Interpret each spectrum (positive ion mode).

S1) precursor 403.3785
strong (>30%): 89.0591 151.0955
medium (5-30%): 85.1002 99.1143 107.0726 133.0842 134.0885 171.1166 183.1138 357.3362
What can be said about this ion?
Ion C24H51O4+, likely [M+H]+ of C24H50O4; structure open. A better scan would help confirm this. Observed at 444 s.
Chance of each structure for C24H50O4 [M+H]+: 2-[2-(2-octadecoxyethoxy)ethoxy]ethanol, CCCCCCCCCCCCCCCCCCOCCOCCOCCO: 0.34; something else: 0.66
Annotated peaks: 357.3362: C22H45O3+ loss of C2H6O; 151.0955: C6H15O4+; 85.1002: C6H13+

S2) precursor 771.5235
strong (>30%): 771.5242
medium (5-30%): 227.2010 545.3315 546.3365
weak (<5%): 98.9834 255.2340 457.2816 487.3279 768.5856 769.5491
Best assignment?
Tentative composition C40H76NaO12+. Observed at 448 s.
Annotated peaks: 771.5242: C40H76NaO12+ (precursor); 545.3315: C28H49O10+; 227.2010: C14H27O2+

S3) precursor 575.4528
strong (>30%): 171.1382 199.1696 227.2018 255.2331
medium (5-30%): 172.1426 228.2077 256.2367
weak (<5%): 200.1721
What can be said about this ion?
Tentative composition C32H63O8+. A better scan would help confirm this. Observed at 448 s.

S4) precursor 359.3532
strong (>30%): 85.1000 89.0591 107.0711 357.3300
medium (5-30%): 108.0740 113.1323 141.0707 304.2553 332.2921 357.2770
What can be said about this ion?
Ion C22H47O3+, likely [M+H]+ of C22H46O3; structure open. A better scan would help confirm this. Observed at 453 s.
Chance of each structure for C22H46O3 [M+H]+: 2-(2-octadecoxyethoxy)ethanol, CCCCCCCCCCCCCCCCCCOCCOCCO: 0.39; 2-[2-(16-methylheptadecoxy)ethoxy]ethanol, CC(C)CCCCCCCCCCCCCCCOCCOCCO: 0.04; something else: 0.57
Annotated peaks: 113.1323: C8H17+; 107.0711: C4H11O3+

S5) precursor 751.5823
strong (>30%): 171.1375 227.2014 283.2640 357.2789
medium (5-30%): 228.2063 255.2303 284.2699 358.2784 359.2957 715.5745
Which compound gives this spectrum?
By mass alone: 171.1375 C10H19O2+. Observed at 464 s.

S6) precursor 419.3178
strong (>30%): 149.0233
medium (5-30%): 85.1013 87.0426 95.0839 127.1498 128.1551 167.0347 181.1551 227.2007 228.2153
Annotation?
Ion C26H43O4+, likely [M+H]+ of C26H42O4; structure open. Likely class: Benzene and substituted derivatives. A better scan would help confirm this. Observed at 471 s.
Chance of each structure for C26H42O4 [M+H]+: Diisononyl phthalate, CC(C)CCCCCCOC(=O)c1ccccc1C(=O)OCCCCCCC(C)C: 0.21; bis(2,5-dimethylheptan-4-yl) benzene-1,2-dicarboxylate, CCC(C)C(CC(C)C)OC(=O)c1ccccc1C(=O)OC(CC(C)C)C(C)CC: 0.06; Dinonyl phthalate, CCCCCCCCCOC(=O)c1ccccc1C(=O)OCCCCCCCCC: 0.04; Octyl decyl phthalate, CCCCCCCCCCOC(=O)c1ccccc1C(=O)OCCCCCCCC: 0.03; something else: 0.66
Annotated peaks: 227.2007: C14H27O2+; 149.0233: C8H5O3+; 85.1013: C6H13+

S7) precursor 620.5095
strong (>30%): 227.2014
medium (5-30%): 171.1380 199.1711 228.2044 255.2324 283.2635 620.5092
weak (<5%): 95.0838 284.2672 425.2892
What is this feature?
Composition C34H70NO8+; not identified further. A better scan would help confirm this. Observed at 479 s.

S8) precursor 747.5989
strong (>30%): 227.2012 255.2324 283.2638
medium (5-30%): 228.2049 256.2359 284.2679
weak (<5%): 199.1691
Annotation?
Likely CCCCCCCCCCCCCCCC(=O)OCCOCCOCCOCCOCCOCCOCCOC(=O)CCCCCCCCCCC or a close isomer (C42H82O10, [M+H]+). Observed at 518 s.
Annotated peaks: 283.2638: C18H35O2+; 255.2324: C16H31O2+; 227.2012: C14H27O2+

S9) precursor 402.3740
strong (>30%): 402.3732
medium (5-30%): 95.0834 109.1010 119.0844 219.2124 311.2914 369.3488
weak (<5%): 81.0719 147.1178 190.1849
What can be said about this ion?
Composition C27H48NO+; not identified further. A better scan would help confirm this. Observed at 529 s.

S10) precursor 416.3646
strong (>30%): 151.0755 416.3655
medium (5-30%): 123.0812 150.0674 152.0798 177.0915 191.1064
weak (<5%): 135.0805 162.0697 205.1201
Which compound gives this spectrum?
By mass alone: 151.0755 C9H11O2+, 135.0805 C9H11O+. Observed at 530 s.

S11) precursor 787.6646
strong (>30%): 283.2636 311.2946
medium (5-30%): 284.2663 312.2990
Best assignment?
Tentatively CCCCCCCCCCCCCCCCCC(=O)OCCOCCOCCOCCOCCOCCOC(=O)CCCCCCCCCCCCCCC or a related isomer (C46H90O9, [M+H]+). Observed at 530 s.
Chance of each structure for C46H90O9 [M+H]+: CCCCCCCCCCCCCCCCCC(=O)OCCOCCOCCOCCOCCOCCOC(=O)CCCCCCCCCCCCCCC: 0.65; something else: 0.35
Annotated peaks: 311.2946: C20H39O2+; 283.2636: C18H35O2+

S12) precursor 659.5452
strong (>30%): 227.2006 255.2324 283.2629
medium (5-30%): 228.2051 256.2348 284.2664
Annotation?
Tentative composition C38H75O8+. Another ion of the same compound would help confirm this. Observed at 534 s.
Annotated peaks: 283.2629: C18H35O2+; 255.2324: C16H31O2+; 227.2006: C14H27O2+

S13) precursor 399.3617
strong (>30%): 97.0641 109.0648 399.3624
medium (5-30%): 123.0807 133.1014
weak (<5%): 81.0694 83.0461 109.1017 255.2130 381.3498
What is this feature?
[M+H]+ of C28H46O; best candidate, uncertain: campest-4-en-3-one, CC(C)C(C)CCC(C)C1CCC2C3CCC4=CC(=O)CCC4(C)C3CCC12C. Likely class: Steroids and steroid derivatives. Observed at 535 s.
Chance of each structure for C28H46O [M+H]+: campest-4-en-3-one, CC(C)C(C)CCC(C)C1CCC2C3CCC4=CC(=O)CCC4(C)C3CCC12C: 0.67; CCC(C)CCCC(C)C1CCC2C3CCC4=CC(=O)CCC4(C)C3CCC12C: 0.03; something else: 0.30
Annotated peaks: 399.3624: C28H47O+ (precursor); 381.3498: C28H45+ loss of H2O; 133.1014: C10H13+; 123.0807: C8H11O+; 109.1017: C8H13+; 109.0648: C7H9O+; 97.0641: C6H9O+; 81.0694: C6H9+

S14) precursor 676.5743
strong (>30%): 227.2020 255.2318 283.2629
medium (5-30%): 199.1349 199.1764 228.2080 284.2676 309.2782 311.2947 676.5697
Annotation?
Tentatively CCCCCCCCCCCCCCCC(=O)OCCOCCOCCOCCOCCOC(=O)CCCCCCCCCCC or a related isomer (C38H74O8, [M+NH4]+). Observed at 537 s.
Chance of each structure for C38H74O8 [M+NH4]+: CCCCCCCCCCCCCCCC(=O)OCCOCCOCCOCCOCCOC(=O)CCCCCCCCCCC: 0.70; something else: 0.30
Annotated peaks: 676.5697: C38H78NO8+ (precursor); 311.2947: C20H39O2+; 309.2782: C20H37O2+; 283.2629: C18H35O2+; 255.2318: C16H31O2+

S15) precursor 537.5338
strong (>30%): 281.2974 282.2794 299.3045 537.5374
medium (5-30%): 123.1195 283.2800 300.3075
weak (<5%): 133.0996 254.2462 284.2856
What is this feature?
Tentative composition C34H69N2O2+. A better scan would help confirm this. Observed at 566 s.
Chance of each structure for C34H68N2O2 [M+H]+: N-[2-(hexadecanoylamino)ethyl]hexadecanamide, CCCCCCCCCCCCCCCC(=O)NCCNC(=O)CCCCCCCCCCCCCCC: 0.35; something else: 0.65
Annotated peaks: 537.5374: C34H69N2O2+ (precursor); 299.3045: C18H39N2O+; 282.2794: C18H36NO+

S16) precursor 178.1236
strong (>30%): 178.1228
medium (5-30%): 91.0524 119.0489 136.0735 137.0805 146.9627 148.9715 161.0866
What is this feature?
Tentative composition C11H16NO+. A better scan would help confirm this. Observed at 608 s.

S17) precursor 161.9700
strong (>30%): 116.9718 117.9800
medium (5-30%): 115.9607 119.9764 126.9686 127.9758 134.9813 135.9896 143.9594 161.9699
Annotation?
Likely inorganic or metal-containing ion. Observed at 616 s.

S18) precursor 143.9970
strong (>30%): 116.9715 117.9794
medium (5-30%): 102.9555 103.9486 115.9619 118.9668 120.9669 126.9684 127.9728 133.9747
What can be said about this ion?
Likely inorganic or metal-containing ion. Observed at 617 s.

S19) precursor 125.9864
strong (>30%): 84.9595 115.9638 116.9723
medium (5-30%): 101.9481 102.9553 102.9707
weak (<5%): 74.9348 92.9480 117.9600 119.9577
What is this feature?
Likely inorganic or metal-containing ion. Observed at 617 s.

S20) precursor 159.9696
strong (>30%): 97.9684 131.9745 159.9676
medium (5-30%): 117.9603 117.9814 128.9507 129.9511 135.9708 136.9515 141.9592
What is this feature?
Likely inorganic or metal-containing ion. Observed at 618 s.

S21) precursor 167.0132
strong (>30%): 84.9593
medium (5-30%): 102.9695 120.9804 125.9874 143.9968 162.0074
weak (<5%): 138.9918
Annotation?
Likely inorganic or metal-containing ion. Observed at 622 s.

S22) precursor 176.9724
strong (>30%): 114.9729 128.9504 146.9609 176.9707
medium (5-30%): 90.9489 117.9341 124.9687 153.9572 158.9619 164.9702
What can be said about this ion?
Likely inorganic or metal-containing ion. Observed at 625 s.

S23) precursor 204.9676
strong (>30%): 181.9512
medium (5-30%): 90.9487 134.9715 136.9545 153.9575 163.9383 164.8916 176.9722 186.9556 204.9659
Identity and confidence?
Likely inorganic or metal-containing ion. Observed at 626 s.

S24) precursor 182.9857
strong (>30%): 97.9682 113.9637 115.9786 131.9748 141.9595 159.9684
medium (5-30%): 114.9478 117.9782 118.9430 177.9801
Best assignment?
Likely inorganic or metal-containing ion. Observed at 626 s.

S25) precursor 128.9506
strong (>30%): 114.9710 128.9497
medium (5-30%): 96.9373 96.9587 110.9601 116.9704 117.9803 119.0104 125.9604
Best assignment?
Likely inorganic or metal-containing ion. Observed at 633 s.

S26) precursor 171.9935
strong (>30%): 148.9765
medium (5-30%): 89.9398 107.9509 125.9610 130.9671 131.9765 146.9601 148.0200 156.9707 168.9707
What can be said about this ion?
Likely inorganic or metal-containing ion. Observed at 636 s.

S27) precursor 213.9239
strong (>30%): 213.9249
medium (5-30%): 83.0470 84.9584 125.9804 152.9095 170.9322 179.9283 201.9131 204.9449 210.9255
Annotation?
Likely inorganic or metal-containing ion. Observed at 648 s.

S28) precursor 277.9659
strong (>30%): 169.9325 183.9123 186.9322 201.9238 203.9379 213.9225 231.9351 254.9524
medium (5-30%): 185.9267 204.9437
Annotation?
Likely inorganic or metal-containing ion. Observed at 654 s.

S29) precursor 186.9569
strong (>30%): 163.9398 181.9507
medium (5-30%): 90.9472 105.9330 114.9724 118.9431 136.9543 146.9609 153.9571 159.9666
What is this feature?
Likely inorganic or metal-containing ion. Observed at 657 s.

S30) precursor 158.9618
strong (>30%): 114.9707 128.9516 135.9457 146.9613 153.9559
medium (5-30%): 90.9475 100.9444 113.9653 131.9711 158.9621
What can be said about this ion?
Likely inorganic or metal-containing ion. Observed at 657 s.

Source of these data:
Source: Homo sapiens
Instrument: maXis
Study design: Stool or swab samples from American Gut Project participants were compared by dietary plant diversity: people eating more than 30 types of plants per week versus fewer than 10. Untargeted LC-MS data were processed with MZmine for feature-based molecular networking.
This injection: treatment: diet with fewer than 10 types of plants; method: maXis QTOF LC-MS
Title: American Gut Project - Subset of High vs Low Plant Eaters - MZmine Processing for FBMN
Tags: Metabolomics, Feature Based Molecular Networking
